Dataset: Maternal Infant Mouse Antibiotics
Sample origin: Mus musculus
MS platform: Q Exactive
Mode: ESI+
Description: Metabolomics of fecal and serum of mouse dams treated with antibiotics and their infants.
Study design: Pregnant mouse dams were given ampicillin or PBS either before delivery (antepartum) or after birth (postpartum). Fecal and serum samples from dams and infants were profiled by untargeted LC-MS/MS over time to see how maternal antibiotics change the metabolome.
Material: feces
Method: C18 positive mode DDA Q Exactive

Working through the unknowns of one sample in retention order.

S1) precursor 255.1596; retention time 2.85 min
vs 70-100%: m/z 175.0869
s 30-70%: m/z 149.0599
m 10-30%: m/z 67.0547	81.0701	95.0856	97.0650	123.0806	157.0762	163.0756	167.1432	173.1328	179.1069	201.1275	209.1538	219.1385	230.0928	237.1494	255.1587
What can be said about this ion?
Tentative composition C14H23O4+.
Possible structures for C14H22O4 [M+H]+ (probability): C=C1C(=O)OC(CCCCCCCC)C1C(=O)O 0.36 | merulin A, CC1(C)CCC(=O)C2(C)OOC3CC12CCC3O 0.09 | something else 0.55
Assigned peaks: 255.1587 C14H23O4+ precursor | 237.1494 C14H21O3+ | 219.1385 C14H19O2+ | 209.1538 C13H21O2+ | 201.1275 C14H17O+ | 179.1069 C11H15O2+ | 173.1328 C13H17+ | 167.1432 C11H19O+ | 123.0806 C8H11O+ | 97.0650 C6H9O+ | 95.0856 C7H11+ | 81.0701 C6H9+ | 67.0547 C5H7+

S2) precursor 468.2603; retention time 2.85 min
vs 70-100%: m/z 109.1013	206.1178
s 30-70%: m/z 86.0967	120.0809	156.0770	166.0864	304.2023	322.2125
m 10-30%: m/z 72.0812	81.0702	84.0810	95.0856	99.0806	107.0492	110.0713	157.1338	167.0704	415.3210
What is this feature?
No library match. No confident formula. Fragments with one fitting formula: 157.1338 C8H17N2O+, 156.0770 C6H10N3O2+, 120.0809 C8H10N+, 110.0713 C5H8N3+, 109.1013 C8H13+, 107.0492 C7H7O+, 99.0806 C6H11O+, 95.0856 C7H11+, 86.0967 C5H12N+, 84.0810 C5H10N+, 81.0702 C6H9+, 72.0812 C4H10N+.

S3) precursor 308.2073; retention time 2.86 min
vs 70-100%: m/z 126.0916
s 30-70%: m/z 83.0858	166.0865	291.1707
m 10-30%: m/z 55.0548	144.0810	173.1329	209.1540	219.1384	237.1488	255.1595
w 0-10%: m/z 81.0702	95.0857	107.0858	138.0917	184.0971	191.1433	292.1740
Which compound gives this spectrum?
Tentative composition C14H30NO6+. This ion alone may not settle the call.
Assigned peaks: 255.1595 C14H23O4+ | 237.1488 C14H21O3+ | 219.1384 C14H19O2+ | 209.1540 C13H21O2+ | 191.1433 C13H19O+ | 173.1329 C13H17+ | 166.0865 C9H12NO2+ | 107.0858 C8H11+ | 95.0857 C7H11+ | 83.0858 C6H11+ | 81.0702 C6H9+ | 55.0548 C4H7+

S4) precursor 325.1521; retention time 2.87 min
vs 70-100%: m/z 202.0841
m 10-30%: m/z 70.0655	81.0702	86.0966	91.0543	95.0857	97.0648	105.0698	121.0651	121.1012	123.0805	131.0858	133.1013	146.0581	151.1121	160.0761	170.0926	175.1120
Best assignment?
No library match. No confident formula. Fragments with one fitting formula: 170.0926 C7H12N3O2+, 151.1121 C10H15O+, 133.1013 C10H13+, 131.0858 C10H11+, 123.0805 C8H11O+, 121.1012 C9H13+, 121.0651 C8H9O+, 105.0698 C8H9+, 97.0648 C6H9O+, 95.0857 C7H11+, 91.0543 C7H7+, 86.0966 C5H12N+, 81.0702 C6H9+, 70.0655 C4H8N+.

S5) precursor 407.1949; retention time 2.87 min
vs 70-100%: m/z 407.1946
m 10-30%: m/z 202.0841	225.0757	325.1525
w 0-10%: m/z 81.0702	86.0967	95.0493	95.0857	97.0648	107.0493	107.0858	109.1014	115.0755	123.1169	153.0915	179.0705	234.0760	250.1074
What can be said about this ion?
C22H28N2NaO4+; most likely C22H28N2O4 as [M+Na]+. No structure assigned. This ion alone may not settle the call.
Assigned peaks: 407.1946 C22H28N2NaO4+ precursor | 325.1525 C17H22N2NaO3+ | 250.1074 C13H16NO4+ | 234.0760 C12H12NO4+ | 225.0757 C12H12NNaO2+• | 202.0841 C10H13NNaO2+ | 179.0705 C10H11O3+ | 153.0915 C9H13O2+ | 123.1169 C9H15+ | 115.0755 C6H11O2+ | 109.1014 C8H13+ | 107.0858 C8H11+ | 107.0493 C7H7O+ | 97.0648 C6H9O+ | 95.0857 C7H11+ | 95.0493 C6H7O+ | 86.0967 C5H12N+ | 81.0702 C6H9+

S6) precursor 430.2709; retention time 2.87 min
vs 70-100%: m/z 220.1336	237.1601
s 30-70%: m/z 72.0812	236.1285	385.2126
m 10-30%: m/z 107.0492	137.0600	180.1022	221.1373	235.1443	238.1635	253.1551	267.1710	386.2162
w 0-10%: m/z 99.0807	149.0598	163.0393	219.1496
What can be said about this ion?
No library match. Tentative formulas, best first: C24H36N3O4+ 0.50. The first would be C24H35N3O4 as [M+H]+. Assuming C24H36N3O4+: fragments: 385.2126 C22H29N2O4+, 267.1710 C14H23N2O3+, 253.1551 C13H21N2O3+, 237.1601 C13H21N2O2+, 236.1285 C13H18NO3+, 235.1443 C13H19N2O2+, 220.1336 C13H18NO2+, 219.1496 C13H19N2O+, 180.1022 C10H14NO2+, 163.0393 C9H7O3+, 149.0598 C9H9O2+, 137.0600 C8H9O2+, 107.0492 C7H7O+, 99.0807 C6H11O+, 72.0812 C4H10N+. Neutral losses: C2H7N to 385.2126.

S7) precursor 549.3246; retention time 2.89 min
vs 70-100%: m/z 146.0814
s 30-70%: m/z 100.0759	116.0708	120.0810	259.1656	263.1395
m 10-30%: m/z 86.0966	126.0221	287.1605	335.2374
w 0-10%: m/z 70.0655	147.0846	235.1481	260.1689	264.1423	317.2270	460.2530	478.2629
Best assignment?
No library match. No confident formula. Fragments with one fitting formula: 146.0814 C6H12NO3+, 120.0810 C8H10N+, 116.0708 C5H10NO2+, 100.0759 C5H10NO+, 86.0966 C5H12N+, 70.0655 C4H8N+.

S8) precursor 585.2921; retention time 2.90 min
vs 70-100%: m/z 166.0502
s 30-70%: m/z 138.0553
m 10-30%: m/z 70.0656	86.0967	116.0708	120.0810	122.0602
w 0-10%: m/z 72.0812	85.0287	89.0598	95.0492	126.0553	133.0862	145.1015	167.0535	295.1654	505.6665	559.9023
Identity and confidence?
Tentative composition C30H41N4O8+. This ion alone may not settle the call.
Assigned peaks: 295.1654 C15H23N2O4+ | 166.0502 C8H8NO3+ | 145.1015 C11H13+ | 138.0553 C7H8NO2+ | 126.0553 C6H8NO2+ | 122.0602 C7H8NO+ | 120.0810 C8H10N+ | 116.0708 C5H10NO2+ | 95.0492 C6H7O+ | 86.0967 C5H12N+ | 85.0287 C4H5O2+ | 72.0812 C4H10N+ | 70.0656 C4H8N+

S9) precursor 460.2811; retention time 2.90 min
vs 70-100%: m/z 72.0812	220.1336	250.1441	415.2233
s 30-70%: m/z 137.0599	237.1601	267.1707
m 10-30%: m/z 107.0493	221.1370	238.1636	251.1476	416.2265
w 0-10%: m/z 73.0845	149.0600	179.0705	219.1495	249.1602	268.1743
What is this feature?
Tentative composition C25H38N3O5+. This ion alone may not settle the call.
Assigned peaks: 415.2233 C23H31N2O5+ | 267.1707 C14H23N2O3+ | 250.1441 C14H20NO3+ | 249.1602 C14H21N2O2+ | 237.1601 C13H21N2O2+ | 220.1336 C13H18NO2+ | 219.1495 C13H19N2O+ | 179.0705 C10H11O3+ | 149.0600 C9H9O2+ | 137.0599 C8H9O2+ | 107.0493 C7H7O+ | 72.0812 C4H10N+

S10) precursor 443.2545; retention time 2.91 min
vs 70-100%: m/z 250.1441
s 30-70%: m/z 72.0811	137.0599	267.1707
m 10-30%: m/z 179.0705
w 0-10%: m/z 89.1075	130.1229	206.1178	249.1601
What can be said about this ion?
C25H35N2O5+; most likely C25H34N2O5 as [M+H]+. No structure assigned.
Assigned peaks: 267.1707 C14H23N2O3+ | 250.1441 C14H20NO3+ | 249.1601 C14H21N2O2+ | 206.1178 C12H16NO2+ | 179.0705 C10H11O3+ | 137.0599 C8H9O2+ | 72.0811 C4H10N+

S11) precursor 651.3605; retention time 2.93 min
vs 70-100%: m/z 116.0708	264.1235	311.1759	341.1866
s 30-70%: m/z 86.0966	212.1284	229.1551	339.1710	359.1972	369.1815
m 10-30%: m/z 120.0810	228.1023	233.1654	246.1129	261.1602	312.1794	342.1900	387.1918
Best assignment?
Tentative composition C32H51N4O10+.
Assigned peaks: 387.1918 C21H27N2O5+ | 369.1815 C21H25N2O4+ | 359.1972 C20H27N2O4+ | 341.1866 C20H25N2O3+ | 339.1710 C20H23N2O3+ | 311.1759 C19H23N2O2+ | 264.1235 C14H18NO4+ | 261.1602 C15H21N2O2+ | 246.1129 C14H16NO3+ | 233.1654 C14H21N2O+ | 229.1551 C11H21N2O3+ | 228.1023 C14H14NO2+ | 212.1284 C11H18NO3+ | 120.0810 C8H10N+ | 116.0708 C5H10NO2+ | 86.0966 C5H12N+

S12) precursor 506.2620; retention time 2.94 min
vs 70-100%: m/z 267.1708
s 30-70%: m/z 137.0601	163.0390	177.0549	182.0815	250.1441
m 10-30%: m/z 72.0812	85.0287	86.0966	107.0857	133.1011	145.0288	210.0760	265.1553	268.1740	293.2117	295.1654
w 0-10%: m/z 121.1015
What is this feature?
Tentative composition C27H37N3NaO5+. This ion alone may not settle the call.
Assigned peaks: 295.1654 C15H23N2O4+ | 293.2117 C18H29O3+ | 267.1708 C14H23N2O3+ | 265.1553 C14H21N2O3+ | 250.1441 C14H20NO3+ | 210.0760 C10H12NO4+ | 182.0815 C9H12NO3+ | 177.0549 C10H9O3+ | 163.0390 C9H7O3+ | 145.0288 C9H5O2+ | 137.0601 C8H9O2+ | 133.1011 C10H13+ | 121.1015 C9H13+ | 107.0857 C8H11+ | 86.0966 C5H12N+ | 85.0287 C4H5O2+ | 72.0812 C4H10N+

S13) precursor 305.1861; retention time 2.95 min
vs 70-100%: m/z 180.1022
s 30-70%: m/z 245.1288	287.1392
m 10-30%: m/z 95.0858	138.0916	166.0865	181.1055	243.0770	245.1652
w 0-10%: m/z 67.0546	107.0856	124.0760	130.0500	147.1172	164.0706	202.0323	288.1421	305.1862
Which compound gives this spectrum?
Tentative composition C17H25N2O3+. The call may need more than this one scan.
Possible structures for C17H24N2O3 [M+H]+ (probability): CC(NC(Cc1ccccc1)C(=O)O)C(=O)NC1CCCC1 (in silico) 0.11 | something else 0.89
Assigned peaks: 305.1862 C17H25N2O3+ precursor | 245.1652 C15H21N2O+ | 245.1288 C14H17N2O2+ | 180.1022 C10H14NO2+ | 166.0865 C9H12NO2+ | 164.0706 C9H10NO2+ | 147.1172 C11H15+ | 138.0916 C8H12NO+ | 130.0500 C5H8NO3+ | 124.0760 C7H10NO+ | 107.0856 C8H11+ | 95.0858 C7H11+ | 67.0546 C5H7+

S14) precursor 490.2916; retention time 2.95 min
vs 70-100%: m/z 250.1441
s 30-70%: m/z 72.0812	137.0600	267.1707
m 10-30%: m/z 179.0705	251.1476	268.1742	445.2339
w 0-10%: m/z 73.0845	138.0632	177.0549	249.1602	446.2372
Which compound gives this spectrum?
Tentative composition C26H40N3O6+.
Assigned peaks: 445.2339 C24H33N2O6+ | 267.1707 C14H23N2O3+ | 250.1441 C14H20NO3+ | 249.1602 C14H21N2O2+ | 179.0705 C10H11O3+ | 137.0600 C8H9O2+ | 72.0812 C4H10N+

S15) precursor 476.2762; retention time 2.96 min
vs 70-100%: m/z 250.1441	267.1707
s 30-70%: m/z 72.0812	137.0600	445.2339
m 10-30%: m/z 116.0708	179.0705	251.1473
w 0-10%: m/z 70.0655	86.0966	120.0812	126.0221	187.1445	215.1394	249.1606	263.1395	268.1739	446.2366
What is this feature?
Tentative composition C25H38N3O6+. A better scan would help confirm this.
Assigned peaks: 445.2339 C24H33N2O6+ | 267.1707 C14H23N2O3+ | 263.1395 C14H19N2O3+ | 250.1441 C14H20NO3+ | 249.1606 C14H21N2O2+ | 215.1394 C10H19N2O3+ | 187.1445 C9H19N2O2+ | 179.0705 C10H11O3+ | 137.0600 C8H9O2+ | 120.0812 C8H10N+ | 116.0708 C5H10NO2+ | 72.0812 C4H10N+ | 70.0655 C4H8N+

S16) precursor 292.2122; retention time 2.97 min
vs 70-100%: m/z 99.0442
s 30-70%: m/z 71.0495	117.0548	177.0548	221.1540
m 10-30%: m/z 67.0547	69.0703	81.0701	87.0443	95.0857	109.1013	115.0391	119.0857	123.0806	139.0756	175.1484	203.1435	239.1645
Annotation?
A weak lead: FA 14:1;O3, C14H26O5, [M+NH4]+.
Assigned peaks: 239.1645 C14H23O3+ | 221.1540 C14H21O2+ | 203.1435 C14H19O+ | 175.1484 C13H19+ | 139.0756 C8H11O2+ | 123.0806 C8H11O+ | 119.0857 C9H11+ | 117.0548 C5H9O3+ | 115.0391 C5H7O3+ | 109.1013 C8H13+ | 99.0442 C5H7O2+ | 95.0857 C7H11+ | 87.0443 C4H7O2+ | 81.0701 C6H9+ | 71.0495 C4H7O+ | 69.0703 C5H9+ | 67.0547 C5H7+

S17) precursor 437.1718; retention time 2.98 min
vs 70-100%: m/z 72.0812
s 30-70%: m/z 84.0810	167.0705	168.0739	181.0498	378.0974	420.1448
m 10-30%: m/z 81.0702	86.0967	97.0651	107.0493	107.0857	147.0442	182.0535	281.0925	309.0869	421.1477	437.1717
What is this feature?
Tentative composition C24H25N2O6+. A better scan would help confirm this.
Assigned peaks: 437.1717 C24H25N2O6+ precursor | 420.1448 C24H22NO6+ | 378.0974 C21H16NO6+ | 309.0869 C17H13N2O4+ | 281.0925 C16H13N2O3+ | 181.0498 C9H9O4+ | 167.0705 C9H11O3+ | 147.0442 C9H7O2+ | 107.0857 C8H11+ | 107.0493 C7H7O+ | 97.0651 C6H9O+ | 86.0967 C5H12N+ | 84.0810 C5H10N+ | 81.0702 C6H9+ | 72.0812 C4H10N+

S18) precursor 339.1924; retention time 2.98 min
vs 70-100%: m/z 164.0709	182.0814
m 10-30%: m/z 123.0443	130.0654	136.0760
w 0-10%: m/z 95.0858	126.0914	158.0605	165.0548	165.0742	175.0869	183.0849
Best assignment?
Tentative composition C20H28NaO3+. This ion alone may not settle the call. Some main peaks are unassigned, so the spectrum may be mixed.

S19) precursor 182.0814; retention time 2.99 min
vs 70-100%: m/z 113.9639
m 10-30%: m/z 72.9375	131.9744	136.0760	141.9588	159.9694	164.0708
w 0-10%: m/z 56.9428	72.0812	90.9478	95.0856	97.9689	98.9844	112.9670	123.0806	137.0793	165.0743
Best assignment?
Tentative composition C9H12NO3+. Some main peaks are unassigned, so the spectrum may be mixed.

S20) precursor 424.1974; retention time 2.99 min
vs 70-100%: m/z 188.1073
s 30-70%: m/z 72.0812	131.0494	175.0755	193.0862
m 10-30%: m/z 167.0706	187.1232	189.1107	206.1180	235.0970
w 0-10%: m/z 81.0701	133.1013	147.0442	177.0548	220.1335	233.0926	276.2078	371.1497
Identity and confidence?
Tentative composition C21H30NO8+. A better scan would help confirm this.
Assigned peaks: 371.1497 C21H23O6+ | 235.0970 C13H15O4+ | 220.1335 C13H18NO2+ | 206.1180 C12H16NO2+ | 193.0862 C11H13O3+ | 188.1073 C12H14NO+ | 177.0548 C10H9O3+ | 175.0755 C11H11O2+ | 167.0706 C9H11O3+ | 147.0442 C9H7O2+ | 133.1013 C10H13+ | 131.0494 C9H7O+ | 81.0701 C6H9+

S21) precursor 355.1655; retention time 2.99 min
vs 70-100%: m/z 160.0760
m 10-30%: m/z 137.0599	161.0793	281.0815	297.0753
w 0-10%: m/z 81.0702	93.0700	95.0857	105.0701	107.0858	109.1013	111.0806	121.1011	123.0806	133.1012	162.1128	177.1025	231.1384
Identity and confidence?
Tentative composition C20H23N2O4+.
Assigned peaks: 281.0815 C17H13O4+ | 231.1384 C15H19O2+ | 177.1025 C10H13N2O+ | 162.1128 C7H16NO3+ | 160.0760 C10H10NO+ | 137.0599 C8H9O2+ | 133.1012 C10H13+ | 123.0806 C8H11O+ | 121.1011 C9H13+ | 111.0806 C7H11O+ | 109.1013 C8H13+ | 107.0858 C8H11+ | 105.0701 C8H9+ | 95.0857 C7H11+ | 93.0700 C7H9+ | 81.0702 C6H9+

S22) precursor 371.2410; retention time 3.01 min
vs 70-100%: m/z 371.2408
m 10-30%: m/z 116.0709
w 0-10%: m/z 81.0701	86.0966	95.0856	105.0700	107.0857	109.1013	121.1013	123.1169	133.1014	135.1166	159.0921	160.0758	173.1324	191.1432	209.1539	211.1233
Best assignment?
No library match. Tentative formulas, best first: C16H31N6O4+ 0.15. Fragments with one fitting formula: 173.1324 C13H17+, 159.0921 C10H11N2+, 133.1014 C10H13+, 123.1169 C9H15+, 121.1013 C9H13+, 116.0709 C5H10NO2+, 109.1013 C8H13+, 107.0857 C8H11+, 105.0700 C8H9+, 95.0856 C7H11+, 86.0966 C5H12N+, 81.0701 C6H9+.

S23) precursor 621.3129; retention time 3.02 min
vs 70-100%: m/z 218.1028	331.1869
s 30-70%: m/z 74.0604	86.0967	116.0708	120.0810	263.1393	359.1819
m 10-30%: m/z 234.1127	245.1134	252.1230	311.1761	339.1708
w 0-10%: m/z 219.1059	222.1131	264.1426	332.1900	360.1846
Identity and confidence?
C30H45N4O10+; most likely C30H44N4O10 as [M+H]+. No structure assigned.
Assigned peaks: 359.1819 C16H27N2O7+ | 339.1708 C20H23N2O3+ | 331.1869 C15H27N2O6+ | 311.1761 C19H23N2O2+ | 263.1393 C14H19N2O3+ | 252.1230 C13H18NO4+ | 245.1134 C10H17N2O5+ | 234.1127 C13H16NO3+ | 222.1131 C12H16NO3+ | 218.1028 C9H16NO5+ | 120.0810 C8H10N+ | 116.0708 C5H10NO2+ | 86.0967 C5H12N+ | 74.0604 C3H8NO+

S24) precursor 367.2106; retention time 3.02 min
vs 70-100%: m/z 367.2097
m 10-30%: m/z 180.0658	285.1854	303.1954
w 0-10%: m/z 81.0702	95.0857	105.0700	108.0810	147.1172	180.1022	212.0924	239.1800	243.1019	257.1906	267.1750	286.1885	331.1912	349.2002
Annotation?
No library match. No confident formula. Neutral losses: H2O to 349.2002, CH2O2 + H2O to 303.1954. Fragments with one fitting formula: 147.1172 C11H15+, 108.0810 C7H10N+, 105.0700 C8H9+, 95.0857 C7H11+, 81.0702 C6H9+.

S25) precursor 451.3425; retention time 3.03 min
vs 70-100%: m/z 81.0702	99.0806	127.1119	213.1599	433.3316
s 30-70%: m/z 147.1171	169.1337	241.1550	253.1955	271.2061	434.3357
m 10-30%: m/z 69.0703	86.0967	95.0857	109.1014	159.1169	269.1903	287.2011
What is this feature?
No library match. No confident formula. Neutral losses: H2O to 433.3316. Fragments with one fitting formula: 169.1337 C9H17N2O+, 159.1169 C12H15+, 147.1171 C11H15+, 127.1119 C8H15O+, 109.1014 C8H13+, 99.0806 C6H11O+, 95.0857 C7H11+, 86.0967 C5H12N+, 81.0702 C6H9+, 69.0703 C5H9+.
